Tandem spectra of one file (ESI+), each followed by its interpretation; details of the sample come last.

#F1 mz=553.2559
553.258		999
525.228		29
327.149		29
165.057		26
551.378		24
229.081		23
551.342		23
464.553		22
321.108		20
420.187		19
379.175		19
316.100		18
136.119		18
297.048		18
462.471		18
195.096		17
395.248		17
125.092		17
Ion formula probably C29H34F4N4NaO+. This ion alone may not settle the call. Elutes at 582 s.

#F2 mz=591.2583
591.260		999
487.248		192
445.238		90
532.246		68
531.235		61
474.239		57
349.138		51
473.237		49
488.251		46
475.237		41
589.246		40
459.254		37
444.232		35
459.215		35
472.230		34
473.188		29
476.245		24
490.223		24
Losses from the precursor: C2H4O2 to 531.235, C5H8O4 to 459.215. Elutes at 582 s.

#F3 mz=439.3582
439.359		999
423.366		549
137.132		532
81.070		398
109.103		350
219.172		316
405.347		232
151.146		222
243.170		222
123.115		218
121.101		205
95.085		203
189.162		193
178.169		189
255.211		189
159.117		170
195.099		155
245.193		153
Fragments with one fitting formula: 137.132 C10H17+, 121.101 C9H13+, 95.085 C7H11+, 81.070 C6H9+. Elutes at 583 s.

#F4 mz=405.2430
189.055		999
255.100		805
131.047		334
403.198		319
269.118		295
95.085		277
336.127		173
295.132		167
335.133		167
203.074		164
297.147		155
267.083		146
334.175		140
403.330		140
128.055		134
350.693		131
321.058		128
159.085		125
Fragments with one fitting formula: 95.085 C7H11+. Elutes at 583 s.

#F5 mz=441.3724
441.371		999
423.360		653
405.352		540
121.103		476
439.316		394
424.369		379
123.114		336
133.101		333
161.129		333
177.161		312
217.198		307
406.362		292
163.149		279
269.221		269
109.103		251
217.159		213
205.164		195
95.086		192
The ion is C30H49O2+. Elutes at 586 s.

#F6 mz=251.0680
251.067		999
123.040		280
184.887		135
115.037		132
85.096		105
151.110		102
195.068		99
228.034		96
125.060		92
The ion is C14H12NaO3+. This ion alone may not settle the call. Elutes at 588 s.

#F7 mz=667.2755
667.278		999 (C37H39N4O8+ precursor)
649.264		582 (C37H37N4O7+ (H2O lost))
650.270		249 (C37H38N4O7+•)
517.219		212
589.247		197
590.249		189 (C32H36N3O8+ (C5H3N lost))
580.260		158
563.267		156 (C36H37NO5+•)
479.207		152 (C29H27N4O3+ (C8H12O5 lost))
621.273		136
451.209		125
435.216		115
349.142		113
461.233		111
434.211		105 (C30H28NO2+)
447.218		105
515.207		105
465.183		90 (C34H25O2+)
Likely formula C37H38N4O8 ([M+H]+, ion C37H39N4O8+). Elutes at 588 s.
Structure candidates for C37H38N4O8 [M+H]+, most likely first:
- 8% C=Cc1c(CO)c2cc3nc(c4c5[nH]c(cc6nc(cc1[nH]2)C(C=O)=C6CC)c(C)c5C(=O)C4(OC)C(=O)OC)C(CCC(=O)OC)C3C (in silico)
- 3% C=Cc1c(C)c2cc3nc(c4c5[nH]c(cc6nc(cc1[nH]2)C(C=O)=C6CC)c(CO)c5C(=O)C4(OC)C(=O)OC)C(CCC(=O)OC)C3C (in silico)
- 89% none of these

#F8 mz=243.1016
243.101		999 (C15H15O3+ precursor)
189.054		584 (C11H9O3+ (C4H6 lost))
131.049		310 (C9H7O+ (C6H8O2 lost))
187.037		162
175.040		99
215.070		77 (C13H11O3+ (C2H4 lost))
213.092		69
173.058		65
201.055		58
159.044		54 (C10H7O2+ (C5H8O lost))
132.054		51
190.055		46
115.052		45
161.058		44
177.058		44
147.077		44
116.069		43
213.059		42
Likely formula C15H14O3 ([M+H]+, ion C15H15O3+). A better scan would help confirm this. Elutes at 591 s.
Structure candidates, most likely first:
- 4% Micromarin F, COc1ccc2ccc(=O)oc2c1CC=C(C)CO as [M+H-H2O]+
- 3% Auraptenol, C=C(C)C(O)Cc1c(OC)ccc2ccc(=O)oc12 as [M+H-H2O]+
- 3% Meranzin, COc1ccc2ccc(=O)oc2c1CC(O)C(C)(C)O as [M+H-2H2O]+
- 90% none of these

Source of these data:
Sample origin: Citrus sinensis
Instrument: maXis 4G
Preparation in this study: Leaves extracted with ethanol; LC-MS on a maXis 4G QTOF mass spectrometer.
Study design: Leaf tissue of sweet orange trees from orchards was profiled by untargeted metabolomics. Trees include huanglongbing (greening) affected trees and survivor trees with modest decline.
Extract: ethanol
Material: leaf
Method: maXis 4G LC-MS
Study: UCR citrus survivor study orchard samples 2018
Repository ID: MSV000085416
